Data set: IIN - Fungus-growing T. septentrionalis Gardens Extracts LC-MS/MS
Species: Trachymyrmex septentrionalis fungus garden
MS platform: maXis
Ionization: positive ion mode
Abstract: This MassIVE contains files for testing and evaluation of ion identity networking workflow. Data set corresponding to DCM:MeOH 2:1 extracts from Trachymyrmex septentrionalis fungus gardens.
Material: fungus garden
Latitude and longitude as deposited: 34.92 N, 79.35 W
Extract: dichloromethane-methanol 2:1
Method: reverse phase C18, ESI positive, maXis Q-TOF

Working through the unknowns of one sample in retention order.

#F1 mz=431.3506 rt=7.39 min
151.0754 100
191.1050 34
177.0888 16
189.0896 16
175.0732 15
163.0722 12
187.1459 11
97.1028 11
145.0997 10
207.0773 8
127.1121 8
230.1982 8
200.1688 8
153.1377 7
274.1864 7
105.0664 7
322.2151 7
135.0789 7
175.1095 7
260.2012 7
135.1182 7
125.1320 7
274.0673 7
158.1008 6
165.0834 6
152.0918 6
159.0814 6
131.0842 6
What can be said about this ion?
Best ion formula, uncertain: C28H47O3+.
Peaks: 125.1320 = C9H17+ | 127.1121 = C8H15O+ | 131.0842 = C10H11+ | 151.0754 = C9H11O2+ | 159.0814 = C11H11O+ | 189.0896 = C12H13O2+ | 191.1050 = C12H15O2+

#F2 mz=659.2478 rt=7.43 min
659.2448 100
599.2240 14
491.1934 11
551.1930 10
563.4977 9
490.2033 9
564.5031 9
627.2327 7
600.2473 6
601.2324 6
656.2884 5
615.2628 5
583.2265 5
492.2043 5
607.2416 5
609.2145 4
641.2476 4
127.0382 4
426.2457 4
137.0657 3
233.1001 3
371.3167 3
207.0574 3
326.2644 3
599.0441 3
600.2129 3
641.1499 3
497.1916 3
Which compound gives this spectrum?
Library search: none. No formula scored well. Mass differences fit C2H4O2 to 599.2240, C6H10O5 to 497.1916.

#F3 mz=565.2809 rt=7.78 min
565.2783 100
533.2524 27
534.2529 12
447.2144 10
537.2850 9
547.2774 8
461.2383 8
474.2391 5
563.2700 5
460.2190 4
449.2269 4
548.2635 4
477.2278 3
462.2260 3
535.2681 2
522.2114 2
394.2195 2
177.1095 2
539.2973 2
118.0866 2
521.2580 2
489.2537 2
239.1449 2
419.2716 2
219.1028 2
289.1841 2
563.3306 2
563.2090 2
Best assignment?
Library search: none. No formula scored well. Mass differences fit CO to 537.2850, CH4O to 533.2524. Small ions: 118.0866 C5H12NO2+.

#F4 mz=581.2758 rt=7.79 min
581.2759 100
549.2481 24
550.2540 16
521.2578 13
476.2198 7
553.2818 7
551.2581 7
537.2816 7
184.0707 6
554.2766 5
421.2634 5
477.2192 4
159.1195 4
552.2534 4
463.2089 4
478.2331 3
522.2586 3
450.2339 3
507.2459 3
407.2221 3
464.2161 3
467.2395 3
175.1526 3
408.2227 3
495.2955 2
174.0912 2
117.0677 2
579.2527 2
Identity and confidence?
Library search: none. No formula scored well. Mass differences fit CO to 553.2818, CH4O to 549.2481, C2H4O2 to 521.2578.

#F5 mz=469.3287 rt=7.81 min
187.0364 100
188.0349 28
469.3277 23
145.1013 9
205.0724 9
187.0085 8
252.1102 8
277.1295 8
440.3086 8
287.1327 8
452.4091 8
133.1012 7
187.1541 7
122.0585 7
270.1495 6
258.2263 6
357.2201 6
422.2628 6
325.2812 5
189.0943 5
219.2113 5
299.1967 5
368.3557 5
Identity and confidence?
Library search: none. No formula scored well. Small ions: 145.1013 C11H13+, 133.1012 C10H13+.

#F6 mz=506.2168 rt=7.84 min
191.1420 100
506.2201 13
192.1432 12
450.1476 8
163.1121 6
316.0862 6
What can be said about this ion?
Best ion formula, uncertain: C30H36NO2S2+.
Peaks: 163.1121 = C11H15O+ | 191.1420 = C13H19O+ | 506.2201 = C30H36NO2S2+ (precursor)

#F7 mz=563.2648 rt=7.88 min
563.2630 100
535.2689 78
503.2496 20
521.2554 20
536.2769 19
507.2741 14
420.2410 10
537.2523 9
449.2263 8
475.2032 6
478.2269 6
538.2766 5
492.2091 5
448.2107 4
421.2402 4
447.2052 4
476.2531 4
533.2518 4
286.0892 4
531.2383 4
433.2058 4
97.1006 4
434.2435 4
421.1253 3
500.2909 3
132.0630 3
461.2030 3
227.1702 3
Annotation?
Best ion formula, uncertain: C34H35N4O4+.
Peaks: 97.1006 = C7H13+ | 420.2410 = C29H30N3+ | 475.2032 = C31H27N2O3+ loss of C3H8N2O | 492.2091 = C34H26N3O+ loss of H9NO3 | 507.2741 = C32H35N4O2+ loss of C2O2 | 521.2554 = C32H33N4O3+ loss of C2H2O | 531.2383 = C33H31N4O3+ loss of CH4O | 533.2518 = C33H33N4O3+ loss of CH2O | 535.2689 = C33H35N4O3+ loss of CO | 537.2523 = C32H33N4O4+ loss of C2H2 | 563.2630 = C34H35N4O4+ (precursor)

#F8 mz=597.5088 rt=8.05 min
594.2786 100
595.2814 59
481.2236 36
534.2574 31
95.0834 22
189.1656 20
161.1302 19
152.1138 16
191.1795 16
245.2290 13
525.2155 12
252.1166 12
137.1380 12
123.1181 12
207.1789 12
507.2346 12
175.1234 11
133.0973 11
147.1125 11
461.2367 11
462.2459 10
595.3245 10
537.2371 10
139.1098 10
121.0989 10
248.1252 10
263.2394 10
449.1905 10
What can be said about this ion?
Best ion formula, uncertain: C36H69O6+. This spectrum alone may not be enough to confirm it. Much of the strong signal is not assigned to this ion.
